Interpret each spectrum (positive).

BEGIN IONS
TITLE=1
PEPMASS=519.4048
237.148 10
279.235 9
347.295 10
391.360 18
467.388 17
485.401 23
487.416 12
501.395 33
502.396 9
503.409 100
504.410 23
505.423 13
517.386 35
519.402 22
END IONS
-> Best ion formula, uncertain: C32H55O5+. tR 11.2 min.

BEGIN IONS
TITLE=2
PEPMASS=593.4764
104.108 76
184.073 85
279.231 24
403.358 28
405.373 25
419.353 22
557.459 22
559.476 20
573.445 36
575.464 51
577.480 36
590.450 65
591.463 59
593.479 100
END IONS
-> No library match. No confident formula. Neutral losses: 2 H2O to 557.459. Small ions: 104.108 C5H14NO+. tR 11.2 min.

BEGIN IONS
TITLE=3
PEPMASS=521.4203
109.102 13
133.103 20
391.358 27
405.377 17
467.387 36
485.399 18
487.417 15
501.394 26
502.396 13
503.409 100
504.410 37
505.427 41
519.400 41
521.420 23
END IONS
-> Best ion formula, uncertain: C32H57O5+. tR 11.2 min.

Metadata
Organism or sample type: Homo sapiens
Acquired on: maXis 4G
Preparation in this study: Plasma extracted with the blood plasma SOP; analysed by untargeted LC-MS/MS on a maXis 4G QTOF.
Clinical group: healthy
Material: blood plasma
Study: Nobel twin study blood plasma
Accession: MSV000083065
